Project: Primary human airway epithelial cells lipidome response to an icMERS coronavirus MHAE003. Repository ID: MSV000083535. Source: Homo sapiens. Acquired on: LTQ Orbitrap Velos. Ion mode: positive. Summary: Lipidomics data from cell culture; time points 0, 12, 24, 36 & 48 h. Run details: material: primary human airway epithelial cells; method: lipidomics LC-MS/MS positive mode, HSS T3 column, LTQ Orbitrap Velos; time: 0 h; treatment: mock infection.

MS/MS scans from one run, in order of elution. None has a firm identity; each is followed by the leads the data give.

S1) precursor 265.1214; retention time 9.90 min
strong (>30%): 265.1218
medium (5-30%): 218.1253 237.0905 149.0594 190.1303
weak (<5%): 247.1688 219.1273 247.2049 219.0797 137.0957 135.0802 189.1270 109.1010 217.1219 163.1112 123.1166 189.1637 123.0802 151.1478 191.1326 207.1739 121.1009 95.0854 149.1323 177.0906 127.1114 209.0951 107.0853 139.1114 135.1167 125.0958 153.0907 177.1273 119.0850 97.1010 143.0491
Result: Tentative composition C18H17O2+. Another ion of the same compound would help confirm this.

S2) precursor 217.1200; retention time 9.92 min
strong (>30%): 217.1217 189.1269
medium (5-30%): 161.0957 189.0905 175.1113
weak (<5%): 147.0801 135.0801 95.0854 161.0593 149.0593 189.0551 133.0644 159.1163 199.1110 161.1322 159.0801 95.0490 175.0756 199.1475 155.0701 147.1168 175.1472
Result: C14H17O2+; most likely C14H16O2 as [M+H]+. No structure assigned. Confidence 0.74.
Peak formulas, by exact mass: m/z 217.1217 C14H17O2+ precursor; m/z 189.1269 C13H17O+ (CO lost); m/z 189.0905 C12H13O2+ (C2H4 lost); m/z 175.1113 C12H15O+ (C2H2O lost); m/z 161.0957 C11H13O+ (C3H4O lost); m/z 161.0593 C10H9O2+ (C4H8 lost); m/z 149.0593 C9H9O2+ (C5H8 lost); m/z 147.0801 C10H11O+ (C4H6O lost); m/z 135.0801 C9H11O+ (C5H6O lost); m/z 133.0644 C9H9O+ (C5H8O lost); m/z 95.0854 C7H11+

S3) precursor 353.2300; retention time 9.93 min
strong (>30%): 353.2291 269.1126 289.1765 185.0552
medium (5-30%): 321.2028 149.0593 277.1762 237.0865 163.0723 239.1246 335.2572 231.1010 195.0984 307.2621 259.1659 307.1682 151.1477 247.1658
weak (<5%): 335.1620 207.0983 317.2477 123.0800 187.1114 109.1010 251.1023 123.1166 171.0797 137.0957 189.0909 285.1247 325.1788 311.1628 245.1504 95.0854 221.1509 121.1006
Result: Mass differences fit CH4O to 321.2028. By mass alone: 151.1477 C11H19+. No confident formula. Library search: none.
